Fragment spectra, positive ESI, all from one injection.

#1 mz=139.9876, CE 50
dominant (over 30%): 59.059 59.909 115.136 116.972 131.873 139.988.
Reads as inorganic or metal-containing ion. Observed at 15.4 min.

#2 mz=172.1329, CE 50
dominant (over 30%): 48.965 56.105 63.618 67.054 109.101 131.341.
Composition C9H18NO2+; not identified further. Observed at 15.4 min.
Peak formulas, by exact mass: 67.054 C5H7+ (loss of C4H11NO2); 109.101 C8H13+ (loss of CH5NO2)

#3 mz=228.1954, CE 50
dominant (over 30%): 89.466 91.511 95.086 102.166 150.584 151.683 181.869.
Composition C13H26NO2+; not identified further. This scan alone may not settle the call. Much of the strong signal is not assigned to this ion. Observed at 15.5 min.

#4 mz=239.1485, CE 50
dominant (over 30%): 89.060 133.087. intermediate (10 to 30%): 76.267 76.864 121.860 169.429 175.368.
Composition C10H23O6+; not identified further. This scan alone may not settle the call. Observed at 15.4 min.
Peak formulas, by exact mass: 89.060 C4H9O2+ (loss of C6H14O4); 133.087 C6H13O3+ (loss of C4H10O3)
Ranked candidates for C10H22O6 [M+H]+: 0.41 pentaethylene glycol, OCCOCCOCCOCCOCCO; 0.59 none of these

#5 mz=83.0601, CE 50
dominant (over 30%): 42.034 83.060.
Composition C4H7N2+; not identified further. This scan alone may not settle the call. Observed at 15.4 min.
Peak formulas, by exact mass: 42.034 C2H4N+ (loss of C2H3N); 83.060 C4H7N2+ precursor

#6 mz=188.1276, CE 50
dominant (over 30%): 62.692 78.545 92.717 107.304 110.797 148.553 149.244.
Ion formula probably C9H18NO3+. This ion alone may not settle the call. Much of the strong signal is not assigned to this ion. Observed at 15.5 min.

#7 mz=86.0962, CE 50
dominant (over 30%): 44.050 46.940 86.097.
Likely formula C5H11N ([M+H]+, ion C5H12N+). This scan alone may not settle the call. Observed at 15.4 min.
Peak formulas, by exact mass: 44.050 C2H6N+ (loss of C3H6); 86.097 C5H12N+ precursor
Ranked candidates for C5H11N [M+H]+: 0.28 Piperidine, C1CCNCC1; 0.72 none of these

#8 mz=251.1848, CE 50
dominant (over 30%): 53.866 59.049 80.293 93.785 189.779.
Composition C12H27O5+; not identified further. This scan alone may not settle the call. Much of the strong signal is not assigned to this ion. Observed at 15.4 min.

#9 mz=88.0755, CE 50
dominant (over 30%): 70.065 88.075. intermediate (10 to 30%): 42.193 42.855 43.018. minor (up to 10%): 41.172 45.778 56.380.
Likely formula C4H9NO ([M+H]+, ion C4H10NO+). Observed at 15.5 min.
Peak formulas, by exact mass: 43.018 C2H3O+ (loss of C2H7N); 70.065 C4H8N+ (loss of H2O); 88.075 C4H10NO+ precursor
Ranked candidates for C4H9NO [M+H]+: 0.24 Dimethylacetamide, CC(=O)N(C)C; 0.07 3-aminobutan-2-one, CC(=O)C(C)N; 0.04 pyrrolidin-3-ol, OC1CCNC1; 0.03 2-(1-Aziridinyl)ethanol, OCCN1CC1; 0.62 none of these

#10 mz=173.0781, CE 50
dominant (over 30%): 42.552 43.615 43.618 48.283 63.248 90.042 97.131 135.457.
Composition C6H14NaO4+; not identified further. This ion alone may not settle the call. Much of the strong signal is not assigned to this ion. The spectrum may be mixed. Observed at 15.5 min.

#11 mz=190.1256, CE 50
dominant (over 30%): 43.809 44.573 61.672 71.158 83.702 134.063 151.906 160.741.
Composition C9H20NOS+; not identified further. This scan alone may not settle the call. Much of the strong signal is not assigned to this ion. Observed at 15.4 min.

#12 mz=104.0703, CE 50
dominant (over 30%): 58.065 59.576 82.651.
Composition C4H10NO2+; not identified further. This scan alone may not settle the call. Observed at 15.4 min.

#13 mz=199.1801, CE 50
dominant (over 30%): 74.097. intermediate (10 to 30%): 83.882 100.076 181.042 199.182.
Likely formula C11H22N2O ([M+H]+, ion C11H23N2O+). Class: Organic carbonic acids and derivatives. Observed at 15.4 min.
Peak formulas, by exact mass: 74.097 C4H12N+ (loss of C7H11NO); 100.076 C5H10NO+ (loss of C6H13N); 199.182 C11H23N2O+ precursor
Ranked candidates for C11H22N2O [M+H]+: 0.37 3-cyclohexyl-1,1-diethylurea, CCN(CC)C(=O)NC1CCCCC1; 0.63 none of these

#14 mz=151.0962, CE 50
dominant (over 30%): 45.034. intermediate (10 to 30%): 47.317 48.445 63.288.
Likely Triethylene glycol, OCCOCCOCCO (C6H14O4, [M+H]+). Class: Organooxygen compounds. This scan alone may not settle the call. Observed at 15.4 min.
Peak formulas, by exact mass: 45.034 C2H5O+ (loss of C4H10O3)
Ranked candidates for C6H14O4 [M+H]+: 0.72 Triethylene glycol, OCCOCCOCCO; 0.28 none of these

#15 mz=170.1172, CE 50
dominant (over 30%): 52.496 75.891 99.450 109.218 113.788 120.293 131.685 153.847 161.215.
Composition C9H16NO2+; not identified further. This scan alone may not settle the call. Much of the strong signal is not assigned to this ion. Observed at 15.4 min.

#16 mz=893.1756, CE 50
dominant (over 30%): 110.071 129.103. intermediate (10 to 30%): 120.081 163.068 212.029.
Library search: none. Formula: undetermined. The spectrum may be mixed. Observed at 15.4 min.

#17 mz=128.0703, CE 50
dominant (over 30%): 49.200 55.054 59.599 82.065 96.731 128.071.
Composition C6H10NO2+; not identified further. Observed at 15.4 min.

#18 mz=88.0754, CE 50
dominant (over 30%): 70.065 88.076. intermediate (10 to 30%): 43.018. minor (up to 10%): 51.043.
Likely formula C4H9NO ([M+H]+, ion C4H10NO+). Observed at 15.4 min.
Peak formulas, by exact mass: 43.018 C2H3O+ (loss of C2H7N); 70.065 C4H8N+ (loss of H2O); 88.076 C4H10NO+ precursor
Ranked candidates for C4H9NO [M+H]+: 0.07 3-aminobut-3-en-2-ol, C=C(N)C(C)O; 0.05 2-(1-Aziridinyl)ethanol, OCCN1CC1; 0.88 none of these

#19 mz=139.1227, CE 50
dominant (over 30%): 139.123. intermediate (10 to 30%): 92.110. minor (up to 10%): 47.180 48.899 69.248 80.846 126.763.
Composition C8H15N2+; not identified further. This scan alone may not settle the call. Observed at 15.5 min.

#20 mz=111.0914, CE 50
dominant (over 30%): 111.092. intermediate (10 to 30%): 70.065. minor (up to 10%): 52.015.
Composition C6H11N2+; not identified further. This scan alone may not settle the call. Observed at 15.4 min.
Peak formulas, by exact mass: 70.065 C4H8N+ (loss of C2H3N); 111.092 C6H11N2+ precursor

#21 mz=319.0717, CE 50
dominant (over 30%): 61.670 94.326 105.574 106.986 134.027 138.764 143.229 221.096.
Composition C8H20N2O7PS+; not identified further. This scan alone may not settle the call. Much of the strong signal is not assigned to this ion. Observed at 15.4 min.

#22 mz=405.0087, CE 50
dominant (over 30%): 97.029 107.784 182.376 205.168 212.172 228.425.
[M+H]+ of C9H14N2O12P2; best candidate, uncertain: Uridine 5'-diphosphate, O=c1ccn(C2OC(COP(=O)(O)OP(=O)(O)O)C(O)C2O)c(=O)[nH]1. Much of the strong signal is not assigned to this ion. Observed at 15.4 min.

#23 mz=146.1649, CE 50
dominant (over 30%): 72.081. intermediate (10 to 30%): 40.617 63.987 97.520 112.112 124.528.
Likely formula C7H19N3 ([M+H]+, ion C7H20N3+). Class: Organonitrogen compounds. Observed at 15.4 min.
Peak formulas, by exact mass: 72.081 C4H10N+ (loss of C3H10N2)
Ranked candidates for C7H19N3 [M+H]+: 0.30 spermidine, NCCCCNCCCN; 0.70 none of these

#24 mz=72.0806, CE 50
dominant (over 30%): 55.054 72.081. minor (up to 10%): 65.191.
Composition C4H10N+; not identified further. This scan alone may not settle the call. Observed at 15.4 min.
Peak formulas, by exact mass: 55.054 C4H7+ (loss of NH3); 72.081 C4H10N+ precursor

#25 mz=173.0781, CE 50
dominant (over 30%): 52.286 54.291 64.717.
Composition C6H14NaO4+; not identified further. This ion alone may not settle the call. Much of the strong signal is not assigned to this ion. The spectrum may be mixed. Observed at 15.4 min.

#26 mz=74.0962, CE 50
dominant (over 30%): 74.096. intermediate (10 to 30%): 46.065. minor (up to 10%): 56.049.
Composition C4H12N+; not identified further. Class: Organonitrogen compounds. Possibly formed in the source. Observed at 15.4 min.
Peak formulas, by exact mass: 46.065 C2H8N+ (loss of C2H4); 74.096 C4H12N+ precursor

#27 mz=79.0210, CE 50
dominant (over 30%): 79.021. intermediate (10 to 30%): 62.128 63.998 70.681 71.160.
Composition C2H7OS+; not identified further. This scan alone may not settle the call. Observed at 15.4 min.

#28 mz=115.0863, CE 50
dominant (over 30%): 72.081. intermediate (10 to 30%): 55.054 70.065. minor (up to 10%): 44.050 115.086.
Likely formula C5H10N2O ([M+H]+, ion C5H11N2O+). The spectrum may be mixed. Observed at 15.4 min.
Peak formulas, by exact mass: 44.050 C2H6N+ (loss of C3H5NO); 55.054 C4H7+ (loss of CH4N2O); 70.065 C4H8N+ (loss of CH3NO); 72.081 C4H10N+ (loss of HNCO); 115.086 C5H11N2O+ precursor

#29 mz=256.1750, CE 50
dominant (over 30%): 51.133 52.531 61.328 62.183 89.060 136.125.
Composition C10H26NO6+; not identified further. This ion alone may not settle the call. Much of the strong signal is not assigned to this ion. Observed at 15.4 min.

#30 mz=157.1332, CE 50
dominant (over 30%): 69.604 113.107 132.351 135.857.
Ion formula probably C8H17N2O+. Much of the strong signal is not assigned to this ion. Observed at 15.4 min.

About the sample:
Mass spectrometer: Thermo Orbitrap Exploris 240
Run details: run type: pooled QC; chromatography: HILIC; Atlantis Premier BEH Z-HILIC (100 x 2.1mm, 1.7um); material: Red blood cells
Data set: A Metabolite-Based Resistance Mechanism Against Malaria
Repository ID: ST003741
